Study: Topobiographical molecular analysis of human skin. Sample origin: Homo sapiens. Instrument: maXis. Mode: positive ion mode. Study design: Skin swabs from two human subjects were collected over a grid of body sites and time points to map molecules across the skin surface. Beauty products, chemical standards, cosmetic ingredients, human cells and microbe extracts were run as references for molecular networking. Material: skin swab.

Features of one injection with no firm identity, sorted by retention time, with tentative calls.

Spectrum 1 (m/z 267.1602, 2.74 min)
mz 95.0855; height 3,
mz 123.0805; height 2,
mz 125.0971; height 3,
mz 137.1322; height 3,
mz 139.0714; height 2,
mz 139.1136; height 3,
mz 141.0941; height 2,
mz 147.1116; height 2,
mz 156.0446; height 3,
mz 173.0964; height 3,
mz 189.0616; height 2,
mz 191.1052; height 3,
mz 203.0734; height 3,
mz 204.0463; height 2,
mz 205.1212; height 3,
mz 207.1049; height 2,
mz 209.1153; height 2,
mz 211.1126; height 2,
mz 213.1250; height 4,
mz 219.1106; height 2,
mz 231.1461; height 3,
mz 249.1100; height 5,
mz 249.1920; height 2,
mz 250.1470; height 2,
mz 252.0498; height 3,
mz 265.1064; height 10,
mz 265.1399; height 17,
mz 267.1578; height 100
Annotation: Tentative composition C15H23O4+. This scan alone may not settle the call.

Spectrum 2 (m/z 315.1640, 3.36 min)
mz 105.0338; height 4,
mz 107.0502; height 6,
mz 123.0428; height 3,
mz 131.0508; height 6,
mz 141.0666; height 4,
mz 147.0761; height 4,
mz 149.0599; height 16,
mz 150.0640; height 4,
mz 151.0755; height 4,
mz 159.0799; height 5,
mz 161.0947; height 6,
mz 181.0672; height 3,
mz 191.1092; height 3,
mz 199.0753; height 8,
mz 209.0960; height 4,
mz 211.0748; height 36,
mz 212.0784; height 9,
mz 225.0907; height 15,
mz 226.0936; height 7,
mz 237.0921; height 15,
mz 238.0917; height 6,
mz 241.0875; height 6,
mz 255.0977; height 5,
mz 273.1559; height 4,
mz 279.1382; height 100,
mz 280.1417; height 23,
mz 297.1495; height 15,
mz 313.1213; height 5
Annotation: Likely metal adduct ion. Estimated probability 0.55.

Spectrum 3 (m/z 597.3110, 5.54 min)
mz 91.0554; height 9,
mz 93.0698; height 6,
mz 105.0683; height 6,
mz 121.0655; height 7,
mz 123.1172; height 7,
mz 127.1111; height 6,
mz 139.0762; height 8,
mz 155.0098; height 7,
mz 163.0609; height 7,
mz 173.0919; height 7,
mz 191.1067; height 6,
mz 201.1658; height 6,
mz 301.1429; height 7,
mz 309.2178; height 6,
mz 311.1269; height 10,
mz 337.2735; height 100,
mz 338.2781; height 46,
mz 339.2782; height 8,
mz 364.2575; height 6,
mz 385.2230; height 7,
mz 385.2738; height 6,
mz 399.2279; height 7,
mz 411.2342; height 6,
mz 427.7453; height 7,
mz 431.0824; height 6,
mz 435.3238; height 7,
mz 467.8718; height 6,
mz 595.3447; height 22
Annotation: Tentative composition C38H43O6+. The selected precursor is its M+2 isotope peak.

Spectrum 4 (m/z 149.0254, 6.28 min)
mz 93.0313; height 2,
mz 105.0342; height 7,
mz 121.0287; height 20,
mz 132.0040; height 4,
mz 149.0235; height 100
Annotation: Tentative composition C8H5O3+. Estimated probability 0.89.
Peak assignments: 149.0235 = C8H5O3+ (precursor); 121.0287 = C7H5O2+ loss of CO; 105.0342 = C7H5O+ loss of CO2; 93.0313 = C6H5O+ loss of C2O2

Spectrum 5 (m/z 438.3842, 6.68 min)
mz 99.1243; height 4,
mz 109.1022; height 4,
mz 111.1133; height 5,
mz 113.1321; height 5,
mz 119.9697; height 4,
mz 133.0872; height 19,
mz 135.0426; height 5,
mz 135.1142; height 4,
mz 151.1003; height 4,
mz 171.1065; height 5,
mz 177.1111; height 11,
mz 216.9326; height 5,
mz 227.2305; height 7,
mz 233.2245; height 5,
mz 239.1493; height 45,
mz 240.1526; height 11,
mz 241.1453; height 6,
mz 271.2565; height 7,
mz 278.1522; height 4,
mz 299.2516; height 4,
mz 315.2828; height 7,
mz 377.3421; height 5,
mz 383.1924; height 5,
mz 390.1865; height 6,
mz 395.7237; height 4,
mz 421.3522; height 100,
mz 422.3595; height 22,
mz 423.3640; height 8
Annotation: Ion C23H52NO6+, likely [M+NH4]+ of C23H48O6; structure open. Estimated probability 0.75.
Peak assignments: 421.3522 = C23H49O6+ loss of NH3; 239.1493 = C10H23O6+; 233.2245 = C17H29+; 135.1142 = C10H15+; 113.1321 = C8H17+; 109.1022 = C8H13+
Possible structures for C23H48O6 [M+NH4]+ (probability): 2-[2-[2-[2-(2-tridecoxyethoxy)ethoxy]ethoxy]ethoxy]ethanol, CCCCCCCCCCCCCOCCOCCOCCOCCOCCO, p=0.14; CC(C)CCCCCCCCCCOCCOCCOCCOCCOCCO, p=0.04; something else, p=0.82

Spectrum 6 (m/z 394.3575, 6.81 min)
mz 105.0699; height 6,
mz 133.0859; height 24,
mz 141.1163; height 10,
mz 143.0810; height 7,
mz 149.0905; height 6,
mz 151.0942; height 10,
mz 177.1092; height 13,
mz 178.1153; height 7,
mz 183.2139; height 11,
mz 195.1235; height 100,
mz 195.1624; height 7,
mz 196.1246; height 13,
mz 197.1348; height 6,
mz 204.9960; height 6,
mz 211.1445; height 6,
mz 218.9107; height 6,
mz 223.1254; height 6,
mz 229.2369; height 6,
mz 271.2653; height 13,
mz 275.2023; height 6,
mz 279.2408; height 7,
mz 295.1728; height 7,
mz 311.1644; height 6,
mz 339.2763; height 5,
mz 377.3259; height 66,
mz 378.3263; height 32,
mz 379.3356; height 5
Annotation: Ion C21H48NO5+, likely [M+NH4]+ of C21H44O5; structure open. Estimated probability 0.76.
Peak assignments: 377.3259 = C21H45O5+ loss of NH3; 195.1235 = C8H19O5+; 151.0942 = C6H15O4+; 105.0699 = C8H9+
Possible structures for C21H44O5 [M+NH4]+ (probability): 2-[2-[2-(2-tridecoxyethoxy)ethoxy]ethoxy]ethanol, CCCCCCCCCCCCCOCCOCCOCCOCCO, p=0.10; something else, p=0.90

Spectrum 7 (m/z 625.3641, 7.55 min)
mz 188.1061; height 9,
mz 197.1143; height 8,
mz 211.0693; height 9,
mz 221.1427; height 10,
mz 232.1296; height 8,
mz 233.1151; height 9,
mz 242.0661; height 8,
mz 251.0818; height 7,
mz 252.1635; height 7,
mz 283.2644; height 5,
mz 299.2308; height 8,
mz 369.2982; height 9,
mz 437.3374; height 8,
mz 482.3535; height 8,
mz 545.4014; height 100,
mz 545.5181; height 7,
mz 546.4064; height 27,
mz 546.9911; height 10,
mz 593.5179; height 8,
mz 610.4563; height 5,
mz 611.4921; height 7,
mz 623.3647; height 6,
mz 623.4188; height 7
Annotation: Tentative composition C28H58NaO11S+. This scan alone may not settle the call. Estimated probability 0.67.
Peak assignments: 545.4014 = C28H58NaO8+ loss of SO3; 369.2982 = C20H42NaO4+; 283.2644 = C18H35O2+
Possible structures for C28H58O11S [M+Na]+ (probability): CCCCCCCCCCCCCCOCCOCCOCCOCCOCCOCCOCCOS(=O)(=O)O, p=0.32; something else, p=0.68

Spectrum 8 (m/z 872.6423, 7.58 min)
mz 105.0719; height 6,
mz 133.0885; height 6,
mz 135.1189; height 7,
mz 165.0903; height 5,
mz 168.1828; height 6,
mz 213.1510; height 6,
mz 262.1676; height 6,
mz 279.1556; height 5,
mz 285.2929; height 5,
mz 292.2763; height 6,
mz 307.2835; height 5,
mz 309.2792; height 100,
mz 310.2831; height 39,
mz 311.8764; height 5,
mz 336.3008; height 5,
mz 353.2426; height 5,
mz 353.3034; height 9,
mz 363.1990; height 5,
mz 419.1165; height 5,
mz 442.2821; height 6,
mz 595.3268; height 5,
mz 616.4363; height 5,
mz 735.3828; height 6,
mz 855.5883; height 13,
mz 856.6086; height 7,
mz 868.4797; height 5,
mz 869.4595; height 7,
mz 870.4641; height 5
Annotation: Tentative composition C48H91NO10P+. This ion alone may not settle the call. Estimated probability 0.51.
Peak assignments: 856.6086 = C47H87NO10P+ loss of CH4; 353.3034 = C22H41O3+; 309.2792 = C20H37O2+; 279.1556 = C16H23O4+; 165.0903 = C10H13O2+

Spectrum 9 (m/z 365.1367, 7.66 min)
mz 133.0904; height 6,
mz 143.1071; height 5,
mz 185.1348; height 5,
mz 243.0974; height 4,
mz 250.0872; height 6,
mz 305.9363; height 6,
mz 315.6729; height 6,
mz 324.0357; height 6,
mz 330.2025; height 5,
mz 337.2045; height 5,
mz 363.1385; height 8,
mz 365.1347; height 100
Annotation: Ion formula C20H22NaO5+; adduct and structure open. This ion alone may not settle the call.

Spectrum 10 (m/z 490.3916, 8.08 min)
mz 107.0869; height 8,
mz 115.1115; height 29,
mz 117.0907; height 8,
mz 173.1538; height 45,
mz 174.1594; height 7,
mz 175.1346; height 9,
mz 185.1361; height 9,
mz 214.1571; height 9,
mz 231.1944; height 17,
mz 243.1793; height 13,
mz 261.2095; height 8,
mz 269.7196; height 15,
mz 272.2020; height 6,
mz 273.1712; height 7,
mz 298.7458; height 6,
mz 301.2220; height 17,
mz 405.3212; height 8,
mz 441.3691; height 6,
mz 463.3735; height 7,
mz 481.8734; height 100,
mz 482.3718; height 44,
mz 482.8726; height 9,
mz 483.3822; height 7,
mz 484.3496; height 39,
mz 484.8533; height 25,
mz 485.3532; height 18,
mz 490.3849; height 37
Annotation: Tentative composition C30H52NO4+. This scan alone may not settle the call. Some main peaks are unassigned, so the spectrum may be mixed.

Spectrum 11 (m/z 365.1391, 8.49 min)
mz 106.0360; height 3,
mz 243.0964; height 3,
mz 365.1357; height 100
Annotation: Tentatively Di(propylene glycol) dibenzoate, CC(COCC(C)OC(=O)c1ccccc1)OC(=O)c1ccccc1 or a related isomer (C20H22O5, [M+Na]+). This ion alone may not settle the call. Estimated probability 0.59.
Peak assignments: 365.1357 = C20H22NaO5+ (precursor); 243.0964 = C13H16NaO3+

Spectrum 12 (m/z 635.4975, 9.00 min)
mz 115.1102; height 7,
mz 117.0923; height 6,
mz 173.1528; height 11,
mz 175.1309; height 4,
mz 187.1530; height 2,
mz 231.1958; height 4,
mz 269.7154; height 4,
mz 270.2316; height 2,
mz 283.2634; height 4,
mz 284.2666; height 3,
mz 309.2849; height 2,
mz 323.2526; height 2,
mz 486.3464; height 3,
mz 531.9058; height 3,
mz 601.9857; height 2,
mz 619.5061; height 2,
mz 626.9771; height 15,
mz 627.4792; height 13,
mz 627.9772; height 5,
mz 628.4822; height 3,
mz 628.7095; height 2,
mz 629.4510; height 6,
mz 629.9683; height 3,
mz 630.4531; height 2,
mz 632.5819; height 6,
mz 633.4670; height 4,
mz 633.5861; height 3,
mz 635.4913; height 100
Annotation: Tentative composition C37H67N2O6+. This ion alone may not settle the call.

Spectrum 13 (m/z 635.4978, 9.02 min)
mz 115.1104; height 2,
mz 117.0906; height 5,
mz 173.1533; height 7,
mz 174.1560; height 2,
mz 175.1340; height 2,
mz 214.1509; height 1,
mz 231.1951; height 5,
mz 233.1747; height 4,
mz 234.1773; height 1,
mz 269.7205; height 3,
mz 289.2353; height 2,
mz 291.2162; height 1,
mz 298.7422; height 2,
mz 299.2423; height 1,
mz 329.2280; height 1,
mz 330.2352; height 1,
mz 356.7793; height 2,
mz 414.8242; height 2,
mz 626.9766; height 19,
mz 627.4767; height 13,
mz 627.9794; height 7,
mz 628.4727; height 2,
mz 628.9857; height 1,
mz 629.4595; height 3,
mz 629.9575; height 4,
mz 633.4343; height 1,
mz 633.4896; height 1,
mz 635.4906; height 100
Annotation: Tentative composition C37H67N2O6+. This ion alone may not settle the call.

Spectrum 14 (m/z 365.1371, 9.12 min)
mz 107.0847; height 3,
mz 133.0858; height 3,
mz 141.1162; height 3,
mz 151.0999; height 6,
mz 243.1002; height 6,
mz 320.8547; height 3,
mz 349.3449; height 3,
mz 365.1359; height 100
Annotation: Tentative composition C20H22NaO5+. This scan alone may not settle the call.

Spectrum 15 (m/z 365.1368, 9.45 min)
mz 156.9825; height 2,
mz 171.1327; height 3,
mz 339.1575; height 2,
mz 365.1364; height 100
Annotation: Tentative composition C20H22NaO5+. This scan alone may not settle the call.

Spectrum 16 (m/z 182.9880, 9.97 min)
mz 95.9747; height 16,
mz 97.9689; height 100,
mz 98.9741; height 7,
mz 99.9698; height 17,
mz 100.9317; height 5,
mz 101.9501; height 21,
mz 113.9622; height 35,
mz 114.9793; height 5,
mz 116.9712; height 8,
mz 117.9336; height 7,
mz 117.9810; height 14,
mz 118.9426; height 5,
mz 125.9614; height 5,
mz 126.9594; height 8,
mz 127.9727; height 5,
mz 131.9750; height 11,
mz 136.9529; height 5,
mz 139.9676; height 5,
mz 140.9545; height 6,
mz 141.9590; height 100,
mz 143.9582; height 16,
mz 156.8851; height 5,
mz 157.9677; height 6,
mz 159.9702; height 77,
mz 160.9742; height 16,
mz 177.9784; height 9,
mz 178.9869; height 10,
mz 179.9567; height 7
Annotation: Likely inorganic or metal-containing ion. Estimated probability 0.80.
